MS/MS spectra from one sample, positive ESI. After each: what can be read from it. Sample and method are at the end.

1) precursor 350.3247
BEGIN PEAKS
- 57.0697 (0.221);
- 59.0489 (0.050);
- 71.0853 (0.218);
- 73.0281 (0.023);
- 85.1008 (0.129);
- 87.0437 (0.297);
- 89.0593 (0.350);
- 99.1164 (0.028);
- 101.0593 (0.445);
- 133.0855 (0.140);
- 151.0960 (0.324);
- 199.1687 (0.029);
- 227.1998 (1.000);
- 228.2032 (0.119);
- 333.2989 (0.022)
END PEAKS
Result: C19H44NO4+; most likely C19H40O4 as [M+NH4]+. No structure assigned. Elutes at 1912 s.
Ranked candidates for C19H40O4 [M+NH4]+: 45% 2-[2-(2-tridecoxyethoxy)ethoxy]ethanol, CCCCCCCCCCCCCOCCOCCOCCO | 5% 2-[2-[2-(11-methyldodecoxy)ethoxy]ethoxy]ethanol, CC(C)CCCCCCCCCCOCCOCCOCCO | 50% none of these
Peaks: 151.0960 C6H15O4+ (C13H29N lost) | 101.0593 C5H9O2+ | 87.0437 C4H7O2+ | 85.1008 C6H13+ | 71.0853 C5H11+ | 59.0489 C3H7O+ | 57.0697 C4H9+

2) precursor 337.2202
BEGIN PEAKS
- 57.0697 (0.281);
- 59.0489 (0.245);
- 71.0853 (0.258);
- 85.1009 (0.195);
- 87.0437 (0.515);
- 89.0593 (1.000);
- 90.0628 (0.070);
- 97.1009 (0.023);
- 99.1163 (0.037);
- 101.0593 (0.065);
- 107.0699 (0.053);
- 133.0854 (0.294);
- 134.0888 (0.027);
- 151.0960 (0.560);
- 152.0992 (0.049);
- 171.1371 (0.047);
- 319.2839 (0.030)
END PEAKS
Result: C16H33O7+; most likely C16H32O7 as [M+H]+. No structure assigned. Elutes at 1912 s.
Peaks: 171.1371 C10H19O2+ (C6H14O5 lost) | 151.0960 C6H15O4+ (C10H18O3 lost) | 133.0854 C6H13O3+ | 107.0699 C4H11O3+ | 101.0593 C5H9O2+ | 89.0593 C4H9O2+ | 87.0437 C4H7O2+ | 85.1009 C6H13+ | 71.0853 C5H11+ | 59.0489 C3H7O+ | 57.0697 C4H9+

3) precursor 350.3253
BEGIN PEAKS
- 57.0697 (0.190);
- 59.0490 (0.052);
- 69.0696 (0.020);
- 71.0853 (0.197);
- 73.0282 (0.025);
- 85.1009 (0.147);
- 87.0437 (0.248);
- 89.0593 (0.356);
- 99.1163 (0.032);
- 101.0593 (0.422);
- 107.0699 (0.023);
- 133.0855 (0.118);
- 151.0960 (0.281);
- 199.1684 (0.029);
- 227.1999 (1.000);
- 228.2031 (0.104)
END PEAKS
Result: C19H44NO4+; most likely C19H40O4 as [M+NH4]+. No structure assigned. Elutes at 1913 s.
Ranked candidates for C19H40O4 [M+NH4]+: 45% 2-[2-(2-tridecoxyethoxy)ethoxy]ethanol, CCCCCCCCCCCCCOCCOCCOCCO | 5% 2-[2-[2-(11-methyldodecoxy)ethoxy]ethoxy]ethanol, CC(C)CCCCCCCCCCOCCOCCOCCO | 50% none of these
Peaks: 151.0960 C6H15O4+ (C13H29N lost) | 101.0593 C5H9O2+ | 87.0437 C4H7O2+ | 85.1009 C6H13+ | 71.0853 C5H11+ | 59.0490 C3H7O+ | 57.0697 C4H9+

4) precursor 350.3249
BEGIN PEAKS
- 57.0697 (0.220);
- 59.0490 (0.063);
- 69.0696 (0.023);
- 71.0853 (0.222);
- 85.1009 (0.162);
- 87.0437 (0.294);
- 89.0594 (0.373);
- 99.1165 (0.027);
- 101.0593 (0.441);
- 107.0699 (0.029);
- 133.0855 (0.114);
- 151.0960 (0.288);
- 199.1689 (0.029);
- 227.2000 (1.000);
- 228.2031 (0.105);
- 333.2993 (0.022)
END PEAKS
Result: C19H44NO4+; most likely C19H40O4 as [M+NH4]+. No structure assigned. Likely class: Organooxygen compounds. Elutes at 1913 s.
Ranked candidates for C19H40O4 [M+NH4]+: 45% 2-[2-(2-tridecoxyethoxy)ethoxy]ethanol, CCCCCCCCCCCCCOCCOCCOCCO | 5% 2-[2-[2-(11-methyldodecoxy)ethoxy]ethoxy]ethanol, CC(C)CCCCCCCCCCOCCOCCOCCO | 50% none of these
Peaks: 151.0960 C6H15O4+ (C13H29N lost) | 101.0593 C5H9O2+ | 87.0437 C4H7O2+ | 85.1009 C6H13+ | 71.0853 C5H11+ | 59.0490 C3H7O+ | 57.0697 C4H9+

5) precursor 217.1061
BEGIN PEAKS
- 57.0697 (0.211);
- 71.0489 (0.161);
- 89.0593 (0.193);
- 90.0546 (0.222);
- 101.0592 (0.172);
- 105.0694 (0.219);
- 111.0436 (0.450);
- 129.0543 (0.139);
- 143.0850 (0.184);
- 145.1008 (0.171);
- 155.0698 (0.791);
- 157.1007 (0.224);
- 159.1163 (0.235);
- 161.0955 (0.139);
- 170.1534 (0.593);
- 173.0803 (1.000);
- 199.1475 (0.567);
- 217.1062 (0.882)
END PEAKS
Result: Tentatively Lactone G (AA-DEG), O=C1CCCCC(=O)OCCOCCO1 or a related isomer (C10H16O5, [M+H]+). Elutes at 1914 s.
Ranked candidates for C10H16O5 [M+H]+: 25% Lactone G (AA-DEG), O=C1CCCCC(=O)OCCOCCO1 | 75% none of these
Peaks: 217.1062 C10H17O5+ precursor | 173.0803 C8H13O4+ (C2H4O lost) | 155.0698 C8H11O3+ (C2H6O2 lost) | 129.0543 C6H9O3+ (C4H8O2 lost) | 111.0436 C6H7O2+ (C4H10O3 lost) | 105.0694 C8H9+ (C2H8O5 lost) | 101.0592 C5H9O2+ (C5H8O3 lost) | 89.0593 C4H9O2+ (C6H8O3 lost) | 71.0489 C4H7O+ (C6H10O4 lost) | 57.0697 C4H9+ (C6H8O5 lost)

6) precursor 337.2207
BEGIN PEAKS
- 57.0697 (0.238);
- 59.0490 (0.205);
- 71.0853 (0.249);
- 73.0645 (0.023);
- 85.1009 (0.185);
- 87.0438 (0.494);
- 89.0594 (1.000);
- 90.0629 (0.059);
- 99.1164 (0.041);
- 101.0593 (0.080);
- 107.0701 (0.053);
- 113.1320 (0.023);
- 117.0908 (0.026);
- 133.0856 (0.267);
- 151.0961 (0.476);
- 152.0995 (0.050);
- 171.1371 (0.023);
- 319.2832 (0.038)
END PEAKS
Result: C16H33O7+; most likely C16H32O7 as [M+H]+. No structure assigned. Elutes at 1914 s.
Peaks: 151.0961 C6H15O4+ (C10H18O3 lost) | 133.0856 C6H13O3+ | 107.0701 C4H11O3+ | 101.0593 C5H9O2+ | 99.1164 C7H15+ | 89.0594 C4H9O2+ | 87.0438 C4H7O2+ | 85.1009 C6H13+ | 71.0853 C5H11+ | 59.0490 C3H7O+ | 57.0697 C4H9+

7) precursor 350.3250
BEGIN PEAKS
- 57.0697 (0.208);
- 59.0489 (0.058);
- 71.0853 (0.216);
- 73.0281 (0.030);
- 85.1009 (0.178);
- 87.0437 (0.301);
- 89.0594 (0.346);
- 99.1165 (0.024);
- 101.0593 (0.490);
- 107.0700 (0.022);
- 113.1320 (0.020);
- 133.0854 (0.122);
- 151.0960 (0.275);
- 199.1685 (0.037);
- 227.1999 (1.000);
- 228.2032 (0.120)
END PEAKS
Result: C19H44NO4+; most likely C19H40O4 as [M+NH4]+. No structure assigned. Likely class: Organooxygen compounds. Elutes at 1914 s.
Ranked candidates for C19H40O4 [M+NH4]+: 45% 2-[2-(2-tridecoxyethoxy)ethoxy]ethanol, CCCCCCCCCCCCCOCCOCCOCCO | 5% 2-[2-[2-(11-methyldodecoxy)ethoxy]ethoxy]ethanol, CC(C)CCCCCCCCCCOCCOCCOCCO | 50% none of these
Peaks: 151.0960 C6H15O4+ (C13H29N lost) | 101.0593 C5H9O2+ | 87.0437 C4H7O2+ | 85.1009 C6H13+ | 71.0853 C5H11+ | 59.0489 C3H7O+ | 57.0697 C4H9+

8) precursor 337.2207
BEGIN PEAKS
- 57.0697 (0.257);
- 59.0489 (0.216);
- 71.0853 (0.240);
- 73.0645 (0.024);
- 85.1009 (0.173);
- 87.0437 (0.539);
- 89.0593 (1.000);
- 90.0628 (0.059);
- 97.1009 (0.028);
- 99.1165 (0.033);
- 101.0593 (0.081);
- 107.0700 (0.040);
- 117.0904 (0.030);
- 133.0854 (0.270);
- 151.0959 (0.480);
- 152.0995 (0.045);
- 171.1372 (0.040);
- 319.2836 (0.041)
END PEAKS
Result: C16H33O7+; most likely C16H32O7 as [M+H]+. No structure assigned. Elutes at 1915 s.
Peaks: 171.1372 C10H19O2+ (C6H14O5 lost) | 151.0959 C6H15O4+ (C10H18O3 lost) | 133.0854 C6H13O3+ | 107.0700 C4H11O3+ | 101.0593 C5H9O2+ | 89.0593 C4H9O2+ | 87.0437 C4H7O2+ | 85.1009 C6H13+ | 71.0853 C5H11+ | 59.0489 C3H7O+ | 57.0697 C4H9+

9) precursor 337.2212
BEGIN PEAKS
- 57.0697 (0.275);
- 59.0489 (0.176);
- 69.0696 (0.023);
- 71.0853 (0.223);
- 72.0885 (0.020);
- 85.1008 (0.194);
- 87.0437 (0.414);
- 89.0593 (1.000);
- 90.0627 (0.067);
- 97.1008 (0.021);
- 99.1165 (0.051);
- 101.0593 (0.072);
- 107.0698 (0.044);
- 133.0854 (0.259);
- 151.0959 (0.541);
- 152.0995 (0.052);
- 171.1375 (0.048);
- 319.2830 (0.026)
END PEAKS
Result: C16H33O7+; most likely C16H32O7 as [M+H]+. No structure assigned. Elutes at 1915 s.
Peaks: 171.1375 C10H19O2+ (C6H14O5 lost) | 151.0959 C6H15O4+ (C10H18O3 lost) | 133.0854 C6H13O3+ | 107.0698 C4H11O3+ | 101.0593 C5H9O2+ | 99.1165 C7H15+ | 89.0593 C4H9O2+ | 87.0437 C4H7O2+ | 85.1008 C6H13+ | 71.0853 C5H11+ | 59.0489 C3H7O+ | 57.0697 C4H9+

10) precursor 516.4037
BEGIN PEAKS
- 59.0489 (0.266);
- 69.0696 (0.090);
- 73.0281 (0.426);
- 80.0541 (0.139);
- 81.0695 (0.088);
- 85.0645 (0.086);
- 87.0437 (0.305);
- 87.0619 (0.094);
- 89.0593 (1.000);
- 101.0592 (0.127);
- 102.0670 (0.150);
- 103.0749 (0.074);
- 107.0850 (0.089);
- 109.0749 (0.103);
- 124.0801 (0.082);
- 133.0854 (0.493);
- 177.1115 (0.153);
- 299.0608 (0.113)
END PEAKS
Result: Best ion formula, uncertain: C32H54NO4+. Elutes at 1916 s.
Peaks: 107.0850 C8H11+ | 103.0749 C5H11O2+ | 101.0592 C5H9O2+ | 87.0437 C4H7O2+ | 85.0645 C5H9O+ | 81.0695 C6H9+ | 73.0281 C3H5O2+ | 69.0696 C5H9+ | 59.0489 C3H7O+

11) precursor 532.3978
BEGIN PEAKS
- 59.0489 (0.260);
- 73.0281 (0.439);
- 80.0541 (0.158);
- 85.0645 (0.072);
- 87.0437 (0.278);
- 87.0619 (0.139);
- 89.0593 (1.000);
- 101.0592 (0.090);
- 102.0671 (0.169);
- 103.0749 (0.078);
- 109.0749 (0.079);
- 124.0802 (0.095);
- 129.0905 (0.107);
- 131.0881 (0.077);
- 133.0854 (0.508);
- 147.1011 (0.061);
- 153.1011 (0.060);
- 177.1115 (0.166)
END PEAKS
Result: Best ion formula, uncertain: C32H54NO5+. This ion alone may not settle the call. Elutes at 1916 s.
Peaks: 147.1011 C7H15O3+ | 129.0905 C7H13O2+ | 103.0749 C5H11O2+ | 101.0592 C5H9O2+ | 87.0437 C4H7O2+ | 85.0645 C5H9O+ | 73.0281 C3H5O2+ | 59.0489 C3H7O+

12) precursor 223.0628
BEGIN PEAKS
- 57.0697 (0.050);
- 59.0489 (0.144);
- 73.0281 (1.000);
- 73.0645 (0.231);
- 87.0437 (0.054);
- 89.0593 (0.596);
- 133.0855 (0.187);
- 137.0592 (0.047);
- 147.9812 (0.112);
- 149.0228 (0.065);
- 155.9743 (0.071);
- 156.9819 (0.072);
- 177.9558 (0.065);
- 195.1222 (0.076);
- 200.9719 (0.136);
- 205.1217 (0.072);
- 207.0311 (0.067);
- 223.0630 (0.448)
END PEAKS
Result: Fragments with one fitting formula: 133.0855 C6H13O3+, 89.0593 C4H9O2+, 87.0437 C4H7O2+, 73.0645 C4H9O+, 73.0281 C3H5O2+, 59.0489 C3H7O+, 57.0697 C4H9+. Formula: undetermined. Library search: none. Elutes at 1917 s.

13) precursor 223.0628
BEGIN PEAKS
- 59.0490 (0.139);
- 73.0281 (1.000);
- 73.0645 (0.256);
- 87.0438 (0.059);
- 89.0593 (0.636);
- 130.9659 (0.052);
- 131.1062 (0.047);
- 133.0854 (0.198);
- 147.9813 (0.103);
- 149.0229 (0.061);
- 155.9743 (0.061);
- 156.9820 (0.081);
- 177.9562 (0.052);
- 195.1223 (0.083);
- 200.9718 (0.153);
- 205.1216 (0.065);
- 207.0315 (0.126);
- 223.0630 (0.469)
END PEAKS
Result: Fragments with one fitting formula: 133.0854 C6H13O3+, 89.0593 C4H9O2+, 87.0438 C4H7O2+, 73.0645 C4H9O+, 73.0281 C3H5O2+, 59.0490 C3H7O+. Formula: undetermined. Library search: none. Elutes at 1918 s.

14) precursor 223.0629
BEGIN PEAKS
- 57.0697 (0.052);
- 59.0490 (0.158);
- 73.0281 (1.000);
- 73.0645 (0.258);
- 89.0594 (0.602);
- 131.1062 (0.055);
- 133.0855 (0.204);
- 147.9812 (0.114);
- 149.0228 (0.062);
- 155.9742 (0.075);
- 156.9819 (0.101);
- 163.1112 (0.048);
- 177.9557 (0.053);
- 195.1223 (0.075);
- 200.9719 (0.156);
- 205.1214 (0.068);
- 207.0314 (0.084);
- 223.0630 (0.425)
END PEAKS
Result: Fragments with one fitting formula: 133.0855 C6H13O3+, 131.1062 C7H15O2+, 89.0594 C4H9O2+, 73.0645 C4H9O+, 73.0281 C3H5O2+, 59.0490 C3H7O+, 57.0697 C4H9+. Formula: undetermined. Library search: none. Elutes at 1918 s.

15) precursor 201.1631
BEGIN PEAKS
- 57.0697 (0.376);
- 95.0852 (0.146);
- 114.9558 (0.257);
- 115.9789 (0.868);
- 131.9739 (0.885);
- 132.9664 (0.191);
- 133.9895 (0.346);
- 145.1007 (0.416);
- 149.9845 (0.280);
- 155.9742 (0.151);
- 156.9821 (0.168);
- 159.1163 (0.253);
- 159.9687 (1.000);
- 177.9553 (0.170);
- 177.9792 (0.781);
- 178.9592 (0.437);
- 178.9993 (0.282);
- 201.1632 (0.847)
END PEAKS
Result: Best ion formula, uncertain: C15H21+. Much of the strong signal is not assigned to this ion. Elutes at 1919 s.

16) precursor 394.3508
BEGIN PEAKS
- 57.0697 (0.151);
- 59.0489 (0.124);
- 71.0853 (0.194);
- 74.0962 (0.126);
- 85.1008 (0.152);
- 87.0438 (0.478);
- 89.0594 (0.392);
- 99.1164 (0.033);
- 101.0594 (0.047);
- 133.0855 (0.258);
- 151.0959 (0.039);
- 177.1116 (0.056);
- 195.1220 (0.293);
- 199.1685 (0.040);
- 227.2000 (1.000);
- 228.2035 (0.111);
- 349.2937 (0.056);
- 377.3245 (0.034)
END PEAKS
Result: Best ion formula, uncertain: C21H48NO5+. Elutes at 1919 s.
Peaks: 349.2937 C19H41O5+ (C2H7N lost) | 195.1220 C8H19O5+ (C13H29N lost) | 101.0594 C5H9O2+ | 87.0438 C4H7O2+ | 85.1008 C6H13+ | 71.0853 C5H11+ | 59.0489 C3H7O+ | 57.0697 C4H9+

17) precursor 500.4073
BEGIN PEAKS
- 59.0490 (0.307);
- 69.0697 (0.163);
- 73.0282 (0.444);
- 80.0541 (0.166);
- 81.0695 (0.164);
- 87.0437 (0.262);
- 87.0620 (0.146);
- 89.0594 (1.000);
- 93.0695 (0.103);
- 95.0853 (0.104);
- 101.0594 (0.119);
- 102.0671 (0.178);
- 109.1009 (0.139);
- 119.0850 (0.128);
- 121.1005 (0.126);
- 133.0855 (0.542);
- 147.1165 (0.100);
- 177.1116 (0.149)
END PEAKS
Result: C32H54NO3+; most likely C32H50O3 as [M+NH4]+. No structure assigned. Elutes at 1920 s.
Peaks: 147.1165 C11H15+ | 121.1005 C9H13+ | 119.0850 C9H11+ | 109.1009 C8H13+ | 101.0594 C5H9O2+ | 95.0853 C7H11+ | 93.0695 C7H9+ | 87.0437 C4H7O2+ | 81.0695 C6H9+ | 73.0282 C3H5O2+ | 69.0697 C5H9+ | 59.0490 C3H7O+

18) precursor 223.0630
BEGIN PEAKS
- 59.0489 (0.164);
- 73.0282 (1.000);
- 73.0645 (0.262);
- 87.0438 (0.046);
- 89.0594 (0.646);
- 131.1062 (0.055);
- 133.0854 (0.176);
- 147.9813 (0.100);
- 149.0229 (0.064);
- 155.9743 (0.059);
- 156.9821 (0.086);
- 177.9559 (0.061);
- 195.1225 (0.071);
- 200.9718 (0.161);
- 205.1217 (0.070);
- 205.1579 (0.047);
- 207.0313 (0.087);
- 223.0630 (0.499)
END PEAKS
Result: Fragments with one fitting formula: 133.0854 C6H13O3+, 131.1062 C7H15O2+, 89.0594 C4H9O2+, 73.0645 C4H9O+, 73.0282 C3H5O2+, 59.0489 C3H7O+. Formula: undetermined. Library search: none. Elutes at 1920 s.

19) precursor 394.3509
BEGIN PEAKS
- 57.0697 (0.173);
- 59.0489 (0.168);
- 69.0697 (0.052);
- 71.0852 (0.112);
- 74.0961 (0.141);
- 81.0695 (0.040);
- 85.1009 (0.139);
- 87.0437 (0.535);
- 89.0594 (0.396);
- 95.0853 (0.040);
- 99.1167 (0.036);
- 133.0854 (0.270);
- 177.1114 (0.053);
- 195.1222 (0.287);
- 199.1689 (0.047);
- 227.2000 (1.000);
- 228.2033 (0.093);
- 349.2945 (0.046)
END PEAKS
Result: Best ion formula, uncertain: C21H48NO5+. Elutes at 1920 s.
Peaks: 349.2945 C19H41O5+ (C2H7N lost) | 199.1689 C12H23O2+ (C9H25NO3 lost) | 195.1222 C8H19O5+ (C13H29N lost) | 87.0437 C4H7O2+ | 85.1009 C6H13+ | 71.0852 C5H11+ | 69.0697 C5H9+ | 59.0489 C3H7O+ | 57.0697 C4H9+

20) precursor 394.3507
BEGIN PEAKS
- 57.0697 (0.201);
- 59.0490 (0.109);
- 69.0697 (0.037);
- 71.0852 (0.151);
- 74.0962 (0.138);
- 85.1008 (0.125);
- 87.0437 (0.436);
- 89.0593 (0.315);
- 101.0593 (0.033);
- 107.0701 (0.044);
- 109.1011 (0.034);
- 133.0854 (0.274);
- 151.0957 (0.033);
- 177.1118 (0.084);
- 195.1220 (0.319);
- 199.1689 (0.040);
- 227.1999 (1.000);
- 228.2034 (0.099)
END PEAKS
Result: Best ion formula, uncertain: C21H48NO5+. Elutes at 1921 s.
Peaks: 199.1689 C12H23O2+ (C9H25NO3 lost) | 195.1220 C8H19O5+ (C13H29N lost) | 107.0701 C4H11O3+ | 87.0437 C4H7O2+ | 85.1008 C6H13+ | 71.0852 C5H11+ | 59.0490 C3H7O+ | 57.0697 C4H9+

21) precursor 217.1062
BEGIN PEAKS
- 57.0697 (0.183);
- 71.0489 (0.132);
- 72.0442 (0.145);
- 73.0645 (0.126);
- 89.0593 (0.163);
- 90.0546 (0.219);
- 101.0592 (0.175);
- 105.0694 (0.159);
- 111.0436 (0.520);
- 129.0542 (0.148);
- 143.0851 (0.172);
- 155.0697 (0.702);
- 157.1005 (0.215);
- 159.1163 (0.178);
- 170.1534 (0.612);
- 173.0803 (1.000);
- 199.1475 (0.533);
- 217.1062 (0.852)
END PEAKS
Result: Tentatively Lactone G (AA-DEG), O=C1CCCCC(=O)OCCOCCO1 or a related isomer (C10H16O5, [M+H]+). Elutes at 1922 s.
Ranked candidates for C10H16O5 [M+H]+: 25% Lactone G (AA-DEG), O=C1CCCCC(=O)OCCOCCO1 | 75% none of these
Peaks: 217.1062 C10H17O5+ precursor | 173.0803 C8H13O4+ (C2H4O lost) | 155.0697 C8H11O3+ (C2H6O2 lost) | 129.0542 C6H9O3+ (C4H8O2 lost) | 111.0436 C6H7O2+ (C4H10O3 lost) | 105.0694 C8H9+ (C2H8O5 lost) | 101.0592 C5H9O2+ (C5H8O3 lost) | 89.0593 C4H9O2+ (C6H8O3 lost) | 73.0645 C4H9O+ (C6H8O4 lost) | 71.0489 C4H7O+ (C6H10O4 lost) | 57.0697 C4H9+ (C6H8O5 lost)

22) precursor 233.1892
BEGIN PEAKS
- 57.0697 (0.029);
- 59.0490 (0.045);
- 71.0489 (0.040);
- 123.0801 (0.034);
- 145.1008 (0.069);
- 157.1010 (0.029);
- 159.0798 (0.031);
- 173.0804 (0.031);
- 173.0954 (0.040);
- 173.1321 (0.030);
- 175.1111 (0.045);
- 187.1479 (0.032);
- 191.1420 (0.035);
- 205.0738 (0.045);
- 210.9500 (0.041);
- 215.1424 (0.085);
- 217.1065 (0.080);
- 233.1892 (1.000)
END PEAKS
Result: Best ion formula, uncertain: C16H25O+. The call may need more than this one scan. Elutes at 1922 s.
Peaks: 233.1892 C16H25O+ precursor | 191.1420 C13H19O+ (C3H6 lost) | 187.1479 C14H19+ (C2H6O lost) | 175.1111 C12H15O+ (C4H10 lost) | 173.1321 C13H17+ (C3H8O lost) | 145.1008 C11H13+ (C5H12O lost) | 123.0801 C8H11O+ (C8H14 lost) | 71.0489 C4H7O+ (C12H18 lost) | 59.0490 C3H7O+ (C13H18 lost) | 57.0697 C4H9+ (C12H16O lost)

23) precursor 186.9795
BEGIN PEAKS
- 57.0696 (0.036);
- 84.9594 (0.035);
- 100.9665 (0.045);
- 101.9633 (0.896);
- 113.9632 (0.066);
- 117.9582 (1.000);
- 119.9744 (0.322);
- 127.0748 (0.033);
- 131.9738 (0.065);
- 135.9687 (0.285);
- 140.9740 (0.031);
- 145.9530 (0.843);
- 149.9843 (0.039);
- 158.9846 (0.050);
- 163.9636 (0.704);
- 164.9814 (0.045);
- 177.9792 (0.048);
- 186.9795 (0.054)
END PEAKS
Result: Reads as inorganic or metal-containing ion. Elutes at 1922 s.

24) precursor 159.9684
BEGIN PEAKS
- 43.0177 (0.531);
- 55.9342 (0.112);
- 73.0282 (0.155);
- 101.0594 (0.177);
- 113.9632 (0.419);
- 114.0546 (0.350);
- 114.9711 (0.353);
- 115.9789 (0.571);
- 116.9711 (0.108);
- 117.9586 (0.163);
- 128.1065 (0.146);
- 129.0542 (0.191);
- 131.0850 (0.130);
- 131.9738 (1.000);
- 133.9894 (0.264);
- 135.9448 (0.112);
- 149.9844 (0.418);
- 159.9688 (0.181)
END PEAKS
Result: Probably not a sample metabolite as such: iron adduct ion, FeC3H6NO3+. Elutes at 1922 s.

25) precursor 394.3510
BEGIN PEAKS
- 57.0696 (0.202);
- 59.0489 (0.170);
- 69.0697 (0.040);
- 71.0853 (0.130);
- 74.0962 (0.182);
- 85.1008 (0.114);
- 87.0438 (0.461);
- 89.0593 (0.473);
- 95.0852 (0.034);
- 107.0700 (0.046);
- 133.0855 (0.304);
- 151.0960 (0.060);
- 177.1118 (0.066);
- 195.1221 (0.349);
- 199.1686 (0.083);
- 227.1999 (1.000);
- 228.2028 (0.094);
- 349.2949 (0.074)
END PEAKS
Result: Best ion formula, uncertain: C21H48NO5+. Elutes at 1923 s.
Peaks: 199.1686 C12H23O2+ (C9H25NO3 lost) | 195.1221 C8H19O5+ (C13H29N lost) | 151.0960 C6H15O4+ | 107.0700 C4H11O3+ | 87.0438 C4H7O2+ | 85.1008 C6H13+ | 71.0853 C5H11+ | 69.0697 C5H9+ | 59.0489 C3H7O+ | 57.0696 C4H9+

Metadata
Organism or sample type: Archangium primigenium
MS platform: Orbitrap Fusion
Method: Orbitrap Fusion
Data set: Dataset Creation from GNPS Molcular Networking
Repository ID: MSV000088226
